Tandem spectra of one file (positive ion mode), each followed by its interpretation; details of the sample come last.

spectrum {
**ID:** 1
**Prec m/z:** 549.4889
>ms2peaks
{67.0541, 6} (C5H7+)
{69.0703, 7} (C5H9+)
{71.0855, 7} (C5H11+)
{79.0539, 6} (C6H7+)
{81.0698, 21} (C6H9+)
{83.0856, 12} (C6H11+)
{85.1007, 6} (C6H13+)
{93.0695, 8} (C7H9+)
{95.0858, 26} (C7H11+)
{97.1009, 9} (C7H13+)
{107.0856, 8} (C8H11+)
{109.1024, 14}
{121.1020, 11} (C9H13+)
{123.1170, 4} (C9H15+)
{135.1174, 10} (C10H15+)
{210.1856, 14}
{549.4871, 100} (C35H65O4+ precursor)
}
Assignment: Ion formula probably C35H65O4+. Retention 19.7 min.

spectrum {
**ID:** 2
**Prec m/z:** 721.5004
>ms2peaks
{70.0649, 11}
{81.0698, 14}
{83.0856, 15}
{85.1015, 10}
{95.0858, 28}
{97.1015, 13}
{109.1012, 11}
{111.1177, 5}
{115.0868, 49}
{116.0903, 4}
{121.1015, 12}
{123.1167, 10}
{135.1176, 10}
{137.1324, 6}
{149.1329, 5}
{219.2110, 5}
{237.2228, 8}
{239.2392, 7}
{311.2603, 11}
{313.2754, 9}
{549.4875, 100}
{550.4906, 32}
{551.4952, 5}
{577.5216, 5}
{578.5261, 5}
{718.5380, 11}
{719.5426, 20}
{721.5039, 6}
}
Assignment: Low-mass fragments fit 149.1329 C11H17+, 137.1324 C10H17+, 135.1176 C10H15+, 123.1167 C9H15+, 121.1015 C9H13+, 115.0868 C5H11N2O+, 109.1012 C8H13+, 97.1015 C7H13+, 95.0858 C7H11+, 85.1015 C6H13+, 83.0856 C6H11+, 81.0698 C6H9+, 70.0649 C4H8N+. Formula: undetermined. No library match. Retention 19.5 min.

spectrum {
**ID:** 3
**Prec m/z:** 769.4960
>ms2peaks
{195.0034, 100} (C3H9NaO6P+)
{196.0081, 5}
{575.5025, 5}
{769.4964, 51} (C40H75NaO10P+ precursor)
}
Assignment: Likely formula C40H75O10P ([M+Na]+, ion C40H75NaO10P+). Class: Glycerophospholipids. Retention 19.6 min.

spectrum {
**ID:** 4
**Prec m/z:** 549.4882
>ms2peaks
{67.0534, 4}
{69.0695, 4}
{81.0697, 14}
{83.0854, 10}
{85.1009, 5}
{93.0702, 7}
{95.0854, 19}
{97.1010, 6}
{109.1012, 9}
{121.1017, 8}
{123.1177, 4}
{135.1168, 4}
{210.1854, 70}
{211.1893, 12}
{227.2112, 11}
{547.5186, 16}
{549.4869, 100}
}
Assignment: Ion formula probably C35H65O4+. Retention 19.6 min.

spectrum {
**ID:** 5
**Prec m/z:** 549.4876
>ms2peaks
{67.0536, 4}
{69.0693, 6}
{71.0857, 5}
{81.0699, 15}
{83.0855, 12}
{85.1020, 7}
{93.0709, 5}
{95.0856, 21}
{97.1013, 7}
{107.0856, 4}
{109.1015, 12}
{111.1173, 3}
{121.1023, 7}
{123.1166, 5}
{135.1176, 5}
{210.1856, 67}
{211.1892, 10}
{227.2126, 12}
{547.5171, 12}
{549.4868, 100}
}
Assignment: Ion formula probably C35H65O4+. Retention 19.6 min.

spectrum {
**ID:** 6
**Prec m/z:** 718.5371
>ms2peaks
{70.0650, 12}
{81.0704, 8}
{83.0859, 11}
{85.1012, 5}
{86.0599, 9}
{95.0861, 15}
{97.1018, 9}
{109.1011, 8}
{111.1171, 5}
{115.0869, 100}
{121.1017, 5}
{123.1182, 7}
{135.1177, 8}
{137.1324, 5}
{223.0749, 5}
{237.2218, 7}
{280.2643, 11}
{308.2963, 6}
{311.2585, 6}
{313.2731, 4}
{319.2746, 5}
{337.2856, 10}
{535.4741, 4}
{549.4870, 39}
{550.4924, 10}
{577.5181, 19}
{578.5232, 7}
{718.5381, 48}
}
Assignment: The ion is C39H77NO8P+. This scan alone may not settle the call. Retention 19.5 min.

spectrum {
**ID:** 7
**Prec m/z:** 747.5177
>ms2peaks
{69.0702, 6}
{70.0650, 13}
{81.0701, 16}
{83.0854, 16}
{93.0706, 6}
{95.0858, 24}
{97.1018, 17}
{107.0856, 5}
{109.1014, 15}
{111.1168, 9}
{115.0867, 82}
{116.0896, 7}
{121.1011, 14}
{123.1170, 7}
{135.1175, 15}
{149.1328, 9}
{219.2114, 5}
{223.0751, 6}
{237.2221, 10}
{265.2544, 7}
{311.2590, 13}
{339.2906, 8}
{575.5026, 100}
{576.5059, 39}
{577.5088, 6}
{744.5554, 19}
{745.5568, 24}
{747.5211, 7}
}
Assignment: Low-mass fragments fit 149.1328 C11H17+, 135.1175 C10H15+, 123.1170 C9H15+, 121.1011 C9H13+, 115.0867 C5H11N2O+, 111.1168 C8H15+, 109.1014 C8H13+, 107.0856 C8H11+, 97.1018 C7H13+, 95.0858 C7H11+, 93.0706 C7H9+, 83.0854 C6H11+, 81.0701 C6H9+, 70.0650 C4H8N+, 69.0702 C5H9+. Formula: undetermined. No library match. Retention 19.8 min.

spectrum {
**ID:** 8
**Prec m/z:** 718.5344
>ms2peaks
{69.0703, 5} (C5H9+)
{70.0653, 19} (C4H8N+)
{71.0851, 5} (C5H11+)
{81.0700, 12} (C6H9+)
{83.0856, 15} (C6H11+)
{85.1011, 8} (C6H13+)
{86.0599, 10} (C4H8NO+)
{95.0857, 21} (C7H11+)
{97.1018, 10} (C7H13+)
{109.1015, 15} (C8H13+)
{111.1166, 7} (C8H15+)
{115.0870, 100}
{121.1020, 11} (C9H13+)
{123.1169, 11} (C9H15+)
{135.1171, 10} (C10H15+)
{137.1327, 6} (C10H17+)
{149.1328, 5} (C11H17+)
{223.0756, 9} (C15H11O2+)
{239.0521, 5}
{280.2630, 13} (C18H34NO+)
{311.2577, 6} (C19H35O3+)
{313.2745, 6} (C19H37O3+)
{337.2874, 9}
{549.4868, 52} (C35H65O4+)
{550.4915, 17}
{577.5177, 24} (C37H69O4+)
{578.5202, 9}
{718.5373, 55} (C39H77NO8P+ precursor)
}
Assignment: The ion is C39H77NO8P+. Class: Glycerophospholipids. Retention 19.5 min.

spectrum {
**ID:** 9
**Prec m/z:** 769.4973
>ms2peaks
{81.0700, 5} (C6H9+)
{95.0860, 8} (C7H11+)
{195.0033, 100} (C3H9NaO6P+)
{769.4976, 50} (C40H75NaO10P+ precursor)
}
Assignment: Likely formula C40H75O10P ([M+Na]+, ion C40H75NaO10P+). Class: Glycerophospholipids. Retention 19.7 min.

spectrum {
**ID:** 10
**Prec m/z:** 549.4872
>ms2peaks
{67.0541, 4} (C5H7+)
{69.0706, 4} (C5H9+)
{81.0699, 14} (C6H9+)
{83.0850, 8} (C6H11+)
{85.1007, 6} (C6H13+)
{93.0704, 5} (C7H9+)
{95.0860, 20} (C7H11+)
{97.1011, 7} (C7H13+)
{107.0855, 4} (C8H11+)
{109.1015, 10} (C8H13+)
{121.1011, 8} (C9H13+)
{135.1170, 5} (C10H15+)
{210.1847, 17}
{549.4866, 100} (C35H65O4+ precursor)
}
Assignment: Ion formula probably C35H65O4+. Retention 19.6 min.

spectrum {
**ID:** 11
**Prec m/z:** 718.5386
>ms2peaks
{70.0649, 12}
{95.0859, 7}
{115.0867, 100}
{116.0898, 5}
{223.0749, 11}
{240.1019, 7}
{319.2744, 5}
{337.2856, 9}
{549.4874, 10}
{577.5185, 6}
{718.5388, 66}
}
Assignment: The ion is C39H77NO8P+. This scan alone may not settle the call. Some main peaks are unassigned, so the spectrum may be mixed. Retention 19.7 min.

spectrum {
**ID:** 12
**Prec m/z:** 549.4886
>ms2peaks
{69.0702, 4} (C5H9+)
{81.0700, 16} (C6H9+)
{83.0854, 8} (C6H11+)
{85.1014, 5} (C6H13+)
{93.0702, 4} (C7H9+)
{95.0863, 19} (C7H11+)
{97.1019, 4} (C7H13+)
{107.0862, 4} (C8H11+)
{109.1012, 8} (C8H13+)
{121.1019, 6} (C9H13+)
{123.1167, 4} (C9H15+)
{135.1170, 6} (C10H15+)
{210.1852, 29}
{211.1883, 5}
{227.2127, 5}
{547.5184, 7}
{549.4868, 100} (C35H65O4+ precursor)
}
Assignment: Ion formula probably C35H65O4+. Retention 19.6 min.

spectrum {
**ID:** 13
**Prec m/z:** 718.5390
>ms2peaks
{70.0652, 15} (C4H8N+)
{81.0696, 8} (C6H9+)
{83.0859, 17} (C6H11+)
{85.1010, 5} (C6H13+)
{86.0602, 6} (C4H8NO+)
{95.0862, 15} (C7H11+)
{97.1016, 9} (C7H13+)
{109.1017, 9} (C8H13+)
{111.1171, 5} (C8H15+)
{115.0868, 100}
{116.0898, 6}
{121.1016, 11} (C9H13+)
{123.1173, 6} (C9H15+)
{135.1169, 6} (C10H15+)
{137.1326, 5} (C10H17+)
{141.0658, 5}
{223.0759, 12} (C15H11O2+)
{237.2215, 6} (C16H29O+)
{240.1003, 5}
{280.2648, 8} (C18H34NO+)
{311.2593, 5} (C19H35O3+)
{319.2757, 8}
{337.2856, 7} (C18H42O3P+)
{549.4875, 40} (C35H65O4+)
{550.4921, 10}
{577.5179, 20} (C37H69O4+)
{578.5196, 6}
{718.5370, 71} (C39H77NO8P+ precursor)
}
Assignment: The ion is C39H77NO8P+. Class: Glycerophospholipids. Retention 19.5 min.

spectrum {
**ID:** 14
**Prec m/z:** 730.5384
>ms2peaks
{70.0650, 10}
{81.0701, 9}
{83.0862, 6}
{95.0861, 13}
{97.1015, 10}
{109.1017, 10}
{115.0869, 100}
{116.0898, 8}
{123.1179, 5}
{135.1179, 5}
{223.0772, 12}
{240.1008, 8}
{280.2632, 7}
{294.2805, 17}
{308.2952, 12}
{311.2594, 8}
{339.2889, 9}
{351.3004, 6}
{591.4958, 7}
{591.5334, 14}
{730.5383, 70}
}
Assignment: The ion is C40H77NO8P+. This scan alone may not settle the call. Retention 19.5 min.

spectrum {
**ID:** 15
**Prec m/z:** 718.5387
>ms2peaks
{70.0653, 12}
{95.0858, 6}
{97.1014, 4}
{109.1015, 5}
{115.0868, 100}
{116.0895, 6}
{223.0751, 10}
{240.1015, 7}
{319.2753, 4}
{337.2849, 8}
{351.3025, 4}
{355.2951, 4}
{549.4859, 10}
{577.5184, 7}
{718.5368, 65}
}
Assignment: The ion is C39H77NO8P+. This scan alone may not settle the call. Retention 19.7 min.

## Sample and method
Organism: Vibrio coralliilyticus
MS platform: impact II
Preparation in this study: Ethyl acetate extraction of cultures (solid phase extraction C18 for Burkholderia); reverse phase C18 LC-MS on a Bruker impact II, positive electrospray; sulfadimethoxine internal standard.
Material: bacterial culture from coral isolate
Extract: dried (lyophilized) material
Keywords: microbeMAAST, Burkholderia, Virbrio
Repository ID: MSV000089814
